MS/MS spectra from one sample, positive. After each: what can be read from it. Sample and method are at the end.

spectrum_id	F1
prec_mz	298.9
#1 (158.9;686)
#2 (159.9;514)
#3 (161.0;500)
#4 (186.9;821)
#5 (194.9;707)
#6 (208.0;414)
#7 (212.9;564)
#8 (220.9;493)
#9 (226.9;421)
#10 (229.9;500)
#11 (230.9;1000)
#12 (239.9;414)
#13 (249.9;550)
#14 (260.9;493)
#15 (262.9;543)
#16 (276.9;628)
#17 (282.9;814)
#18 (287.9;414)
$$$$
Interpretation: Likely inorganic or metal-containing ion. (p = 0.65). Eluted at 13.8 min.

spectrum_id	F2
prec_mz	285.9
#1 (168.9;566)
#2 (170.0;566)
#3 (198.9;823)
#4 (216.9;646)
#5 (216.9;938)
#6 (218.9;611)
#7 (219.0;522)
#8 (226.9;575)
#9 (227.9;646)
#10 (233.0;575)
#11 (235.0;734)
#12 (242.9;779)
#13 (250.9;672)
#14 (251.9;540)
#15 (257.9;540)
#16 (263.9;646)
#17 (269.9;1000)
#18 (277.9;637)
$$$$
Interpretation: Likely inorganic or metal-containing ion. (p = 0.65). Eluted at 13.8 min.

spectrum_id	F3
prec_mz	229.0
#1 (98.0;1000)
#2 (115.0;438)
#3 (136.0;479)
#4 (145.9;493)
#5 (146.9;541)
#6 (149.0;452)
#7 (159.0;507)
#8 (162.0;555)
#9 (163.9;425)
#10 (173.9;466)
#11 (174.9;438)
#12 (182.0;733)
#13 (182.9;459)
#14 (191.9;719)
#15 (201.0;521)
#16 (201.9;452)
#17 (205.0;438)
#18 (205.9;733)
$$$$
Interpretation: Likely inorganic or metal-containing ion. (p = 0.65). Eluted at 13.9 min.

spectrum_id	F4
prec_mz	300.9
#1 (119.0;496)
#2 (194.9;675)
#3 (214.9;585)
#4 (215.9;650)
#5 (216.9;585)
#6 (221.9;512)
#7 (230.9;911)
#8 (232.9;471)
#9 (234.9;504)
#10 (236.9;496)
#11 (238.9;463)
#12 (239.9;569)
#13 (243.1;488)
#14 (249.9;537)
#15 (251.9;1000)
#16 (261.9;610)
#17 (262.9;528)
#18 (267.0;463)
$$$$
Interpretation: Likely inorganic or metal-containing ion. (p = 0.65). Eluted at 13.9 min.

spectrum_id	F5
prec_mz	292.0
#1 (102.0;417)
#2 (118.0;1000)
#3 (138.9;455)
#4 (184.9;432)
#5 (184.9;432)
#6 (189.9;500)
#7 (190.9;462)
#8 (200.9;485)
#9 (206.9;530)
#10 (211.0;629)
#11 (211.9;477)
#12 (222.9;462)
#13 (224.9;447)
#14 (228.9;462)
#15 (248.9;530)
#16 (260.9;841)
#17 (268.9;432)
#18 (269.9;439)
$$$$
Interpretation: Likely inorganic or metal-containing ion. (p = 0.65). Eluted at 13.9 min.

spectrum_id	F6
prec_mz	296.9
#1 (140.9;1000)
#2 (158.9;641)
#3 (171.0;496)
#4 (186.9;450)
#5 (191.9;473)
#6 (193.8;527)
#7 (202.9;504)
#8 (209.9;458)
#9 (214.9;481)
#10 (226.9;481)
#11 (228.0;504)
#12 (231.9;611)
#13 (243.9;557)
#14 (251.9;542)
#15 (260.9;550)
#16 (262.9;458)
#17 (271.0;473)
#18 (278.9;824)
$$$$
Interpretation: Likely inorganic or metal-containing ion. (p = 0.65). Eluted at 13.9 min.

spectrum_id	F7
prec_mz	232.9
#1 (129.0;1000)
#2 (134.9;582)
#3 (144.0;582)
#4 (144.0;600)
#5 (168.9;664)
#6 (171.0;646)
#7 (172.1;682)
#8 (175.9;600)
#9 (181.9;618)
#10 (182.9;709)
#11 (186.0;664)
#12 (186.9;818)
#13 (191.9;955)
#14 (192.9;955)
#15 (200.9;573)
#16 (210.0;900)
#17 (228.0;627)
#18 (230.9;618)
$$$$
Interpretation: Likely inorganic or metal-containing ion. (p = 0.65). Eluted at 13.9 min.

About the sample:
Sample origin: Homo sapiens
Mass spectrometer: maXis
Preparation in this study: Sputum extracted sequentially with ethyl acetate then methanol, dried, redissolved in methanol. Bruker maXis qTOF, water/acetonitrile gradient with 0.1% formic acid, positive mode data-dependent MS/MS.
Clinical group: cystic fibrosis
Extract: ethyl acetate then methanol
Method: maXis qTOF, positive mode
Material: sputum
Title: 4y longitudinal
Accession: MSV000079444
